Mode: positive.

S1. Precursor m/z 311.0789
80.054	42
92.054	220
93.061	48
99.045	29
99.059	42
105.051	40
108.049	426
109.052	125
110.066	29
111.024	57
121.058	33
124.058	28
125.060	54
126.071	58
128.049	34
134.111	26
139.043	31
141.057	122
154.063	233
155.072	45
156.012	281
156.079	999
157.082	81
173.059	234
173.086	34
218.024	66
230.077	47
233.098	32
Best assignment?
Tentatively Sulfadimethoxine, COc1cc(NS(=O)(=O)c2ccc(N)cc2)nc(OC)n1 (C12H14N4O4S, [M+H]+). Class: Benzene and substituted derivatives. A better scan would help confirm this. Observed at 4.3 min.
Structure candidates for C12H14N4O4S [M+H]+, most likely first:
- Sulfadimethoxine, COc1cc(NS(=O)(=O)c2ccc(N)cc2)nc(OC)n1 (0.63)
- Sulfadoxine, COc1ncnc(NS(=O)(=O)c2ccc(N)cc2)c1OC (0.16)
- sulphamoprine, COc1cc(OC)nc(NS(=O)(=O)c2ccc(N)cc2)n1 (0.09)
- not listed (0.12)

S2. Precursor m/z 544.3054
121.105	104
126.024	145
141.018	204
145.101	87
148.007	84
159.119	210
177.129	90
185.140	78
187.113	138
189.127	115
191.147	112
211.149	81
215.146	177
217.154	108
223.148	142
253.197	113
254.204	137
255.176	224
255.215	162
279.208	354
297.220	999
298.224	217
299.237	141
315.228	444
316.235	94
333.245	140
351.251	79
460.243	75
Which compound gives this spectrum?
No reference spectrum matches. Formula: undetermined. Small ions: 145.101 C11H13+. Observed at 3.8 min.

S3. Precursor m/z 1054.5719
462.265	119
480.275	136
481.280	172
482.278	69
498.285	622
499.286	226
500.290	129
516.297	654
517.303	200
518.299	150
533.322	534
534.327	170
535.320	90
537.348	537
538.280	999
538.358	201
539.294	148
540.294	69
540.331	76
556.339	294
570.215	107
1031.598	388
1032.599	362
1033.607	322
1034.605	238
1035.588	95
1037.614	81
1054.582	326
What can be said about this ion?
Composition C52H90N2NaO14S2+; not identified further. The selected precursor is its M+1 isotope peak. Observed at 4.8 min.

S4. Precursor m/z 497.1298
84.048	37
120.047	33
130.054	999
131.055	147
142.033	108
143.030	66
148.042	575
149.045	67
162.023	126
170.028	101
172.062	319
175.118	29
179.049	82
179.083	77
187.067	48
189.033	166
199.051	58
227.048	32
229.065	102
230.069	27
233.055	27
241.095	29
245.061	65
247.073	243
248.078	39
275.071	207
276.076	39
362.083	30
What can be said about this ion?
Fragments: 179.083 C9H11N2O2+, 170.028 C7H8NO2S+. Ion C20H25N4O9S+, likely [M+H]+ of C20H24N4O9S; structure open. Observed at 3.4 min.

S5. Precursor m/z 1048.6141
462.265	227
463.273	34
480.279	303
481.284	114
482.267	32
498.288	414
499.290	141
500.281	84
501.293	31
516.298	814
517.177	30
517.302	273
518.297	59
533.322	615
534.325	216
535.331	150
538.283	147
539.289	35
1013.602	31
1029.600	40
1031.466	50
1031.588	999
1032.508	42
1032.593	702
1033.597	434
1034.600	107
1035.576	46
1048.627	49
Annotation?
Ion formula probably C52H94N3O14S2+. Another ion of the same compound would help confirm this. Observed at 4.5 min.

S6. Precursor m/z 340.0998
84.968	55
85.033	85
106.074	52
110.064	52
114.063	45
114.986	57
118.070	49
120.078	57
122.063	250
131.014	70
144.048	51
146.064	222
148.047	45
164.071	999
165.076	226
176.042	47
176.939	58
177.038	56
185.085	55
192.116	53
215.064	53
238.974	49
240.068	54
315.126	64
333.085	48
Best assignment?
Ion formula probably C15H18NO8+. Class: Organooxygen compounds. Observed at 3.2 min.

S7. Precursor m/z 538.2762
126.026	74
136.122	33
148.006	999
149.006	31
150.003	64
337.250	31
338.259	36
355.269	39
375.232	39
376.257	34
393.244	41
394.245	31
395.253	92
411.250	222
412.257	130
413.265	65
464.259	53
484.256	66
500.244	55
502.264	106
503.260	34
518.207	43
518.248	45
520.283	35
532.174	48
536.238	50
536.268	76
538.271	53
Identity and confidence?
[M+Na]+ of C26H45NO7S; probably Taurocholic acid, CC(CCC(=O)NCCS(=O)(=O)O)C1CCC2C3C(O)CC4CC(O)CCC4(C)C3CC(O)C12C or a near isomer. Class: Steroids and steroid derivatives. Observed at 4.2 min.
Structure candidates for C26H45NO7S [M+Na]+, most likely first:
- taurohyocholic acid, CC(CCC(=O)NCCS(=O)(=O)O)C1CCC2C3C(O)C(O)C4CC(O)CCC4(C)C3CCC12C (0.16)
- Taurocholic acid, CC(CCC(=O)NCCS(=O)(=O)O)C1CCC2C3C(O)CC4CC(O)CCC4(C)C3CC(O)C12C (0.12)
- CC(CCC(=O)NCCS(=O)(=O)O)C1CCC2C3CC(O)C4CC(O)CCC4(C)C3CC(O)C12C (0.04)
- CC(CCC(=O)NCCS(=O)(=O)O)C1CCC2C3C(O)CC4CC(O)CCC4(C)C3C(O)CC12C (0.03)
- not listed (0.65)

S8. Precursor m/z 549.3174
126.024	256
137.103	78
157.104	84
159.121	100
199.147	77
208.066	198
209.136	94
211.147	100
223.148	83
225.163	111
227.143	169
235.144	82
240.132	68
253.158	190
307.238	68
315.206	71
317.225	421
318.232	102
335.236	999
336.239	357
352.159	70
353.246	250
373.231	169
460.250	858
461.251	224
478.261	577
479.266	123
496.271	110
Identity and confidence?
Ion C26H49N2O8S+, likely [M+NH4]+ of C26H45NO8S; structure open. A better scan would help confirm this. Observed at 3.8 min.
Structure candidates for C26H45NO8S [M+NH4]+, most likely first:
- CC(CCC(=O)NCCS(=O)(=O)O)C1CCC2C3C(O)CC4C(O)C(O)CCC4(C)C3CC(O)C12C (0.06)
- CC(CCC(=O)NCCS(=O)(=O)O)C1CCC2(O)C3C(O)CC4CC(O)CC(O)C4(C)C3CCC12C (0.04)
- not listed (0.90)

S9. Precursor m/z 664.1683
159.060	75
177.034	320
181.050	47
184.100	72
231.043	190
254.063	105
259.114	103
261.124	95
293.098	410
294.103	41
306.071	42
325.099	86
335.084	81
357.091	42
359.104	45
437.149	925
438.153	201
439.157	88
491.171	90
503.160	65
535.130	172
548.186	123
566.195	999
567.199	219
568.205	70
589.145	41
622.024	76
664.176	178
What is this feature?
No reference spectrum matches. Formula: undetermined. Losses from the precursor: H3PO4 to 566.195, C5H7NO3 to 535.130. Observed at 2.4 min.

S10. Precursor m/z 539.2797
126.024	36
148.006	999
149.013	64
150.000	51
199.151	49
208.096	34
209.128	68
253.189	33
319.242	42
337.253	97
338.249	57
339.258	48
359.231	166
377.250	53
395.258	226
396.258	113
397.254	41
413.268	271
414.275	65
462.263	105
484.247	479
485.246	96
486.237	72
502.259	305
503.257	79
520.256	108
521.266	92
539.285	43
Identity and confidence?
[M+Na]+ of C26H45NO7S; probably Taurocholic acid, CC(CCC(=O)NCCS(=O)(=O)O)C1CCC2C3C(O)CC4CC(O)CCC4(C)C3CC(O)C12C or a near isomer. The selected precursor is its M+1 isotope peak. Observed at 4.6 min.

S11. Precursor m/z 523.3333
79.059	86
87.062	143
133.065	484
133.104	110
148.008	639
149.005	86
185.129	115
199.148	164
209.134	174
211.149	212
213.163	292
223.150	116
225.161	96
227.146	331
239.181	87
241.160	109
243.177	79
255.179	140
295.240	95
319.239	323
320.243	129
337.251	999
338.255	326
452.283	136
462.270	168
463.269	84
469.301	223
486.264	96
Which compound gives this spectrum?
Ion formula probably C28H47N2O7+. A better scan would help confirm this. Observed at 4.7 min.

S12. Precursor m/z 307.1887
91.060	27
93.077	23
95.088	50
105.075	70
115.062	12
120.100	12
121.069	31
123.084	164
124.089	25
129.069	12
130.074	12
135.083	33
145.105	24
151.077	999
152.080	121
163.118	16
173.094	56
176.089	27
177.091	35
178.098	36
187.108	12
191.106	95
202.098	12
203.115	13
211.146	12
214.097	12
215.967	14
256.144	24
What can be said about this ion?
Ion formula probably C18H27O4+. A better scan would help confirm this. Much of the strong signal is not assigned to this ion. Observed at 4.8 min.

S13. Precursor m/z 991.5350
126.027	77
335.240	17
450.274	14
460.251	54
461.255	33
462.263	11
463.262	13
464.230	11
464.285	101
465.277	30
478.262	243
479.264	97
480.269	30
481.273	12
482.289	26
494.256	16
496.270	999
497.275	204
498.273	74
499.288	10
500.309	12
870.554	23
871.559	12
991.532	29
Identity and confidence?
Ion formula probably C52H83N2O12S2+. Another ion of the same compound would help confirm this. Observed at 4.3 min.

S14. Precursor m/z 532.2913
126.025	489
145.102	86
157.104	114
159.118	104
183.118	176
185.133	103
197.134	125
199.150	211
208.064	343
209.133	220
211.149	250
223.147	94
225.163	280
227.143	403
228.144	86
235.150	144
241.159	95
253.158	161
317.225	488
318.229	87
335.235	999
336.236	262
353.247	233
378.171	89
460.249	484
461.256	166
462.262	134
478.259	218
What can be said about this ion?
Main product ions: 227.143 C16H19O+, 211.149 C16H19+, 208.064 C7H14NO4S+. Ion C26H46NO8S+, likely [M+H]+ of C26H45NO8S; structure open. Observed at 3.8 min.

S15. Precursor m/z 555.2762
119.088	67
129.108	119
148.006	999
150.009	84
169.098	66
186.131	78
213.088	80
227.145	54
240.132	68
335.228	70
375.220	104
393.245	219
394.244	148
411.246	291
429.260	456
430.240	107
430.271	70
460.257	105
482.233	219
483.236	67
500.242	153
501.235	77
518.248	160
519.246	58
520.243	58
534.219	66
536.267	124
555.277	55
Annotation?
Ion formula probably C27H40N4NaO7+. Another ion of the same compound would help confirm this. Observed at 3.8 min.

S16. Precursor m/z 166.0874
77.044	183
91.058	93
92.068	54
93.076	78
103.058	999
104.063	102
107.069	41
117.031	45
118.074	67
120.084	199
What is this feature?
Ion formula probably C9H12NO2+. Much of the strong signal is not assigned to this ion. Observed at 1.0 min.

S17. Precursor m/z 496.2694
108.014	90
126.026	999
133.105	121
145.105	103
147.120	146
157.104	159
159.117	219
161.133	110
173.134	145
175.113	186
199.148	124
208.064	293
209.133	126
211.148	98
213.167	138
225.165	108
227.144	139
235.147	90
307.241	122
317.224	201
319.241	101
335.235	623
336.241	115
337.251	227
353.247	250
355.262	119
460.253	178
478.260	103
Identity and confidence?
Assigned ions: 460.253 C26H38NO4S+, 353.247 C24H33O2+, 208.064 C7H14NO4S+, 159.117 C12H15+, 157.104 C9H17S+, 147.120 C8H19S+. Ion C26H42NO6S+, likely [M+H]+ of C26H41NO6S; structure open. Observed at 4.2 min.

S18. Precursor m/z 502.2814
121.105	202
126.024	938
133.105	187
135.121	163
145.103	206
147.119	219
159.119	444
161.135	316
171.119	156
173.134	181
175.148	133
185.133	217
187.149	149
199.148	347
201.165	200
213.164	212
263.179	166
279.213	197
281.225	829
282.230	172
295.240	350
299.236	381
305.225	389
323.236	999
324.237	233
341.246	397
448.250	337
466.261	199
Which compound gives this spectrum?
Composition C25H44NO7S+; not identified further. A better scan would help confirm this. Observed at 3.9 min.

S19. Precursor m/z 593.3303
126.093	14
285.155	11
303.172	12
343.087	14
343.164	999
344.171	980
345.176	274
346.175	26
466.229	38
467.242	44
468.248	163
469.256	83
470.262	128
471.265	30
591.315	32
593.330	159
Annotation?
Ion C33H45N4O6+, likely [M+H]+ of C33H44N4O6; structure open. Observed at 4.6 min.

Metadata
Sample origin: Mus musculus
Acquired on: maXis 4G
Extract: methanol-water (7:3)
Material: gallbladder
Treatment: PLT bile acid gavage
Data set: Bile acids gavage experiment
Keywords: bile acids, mice
Repository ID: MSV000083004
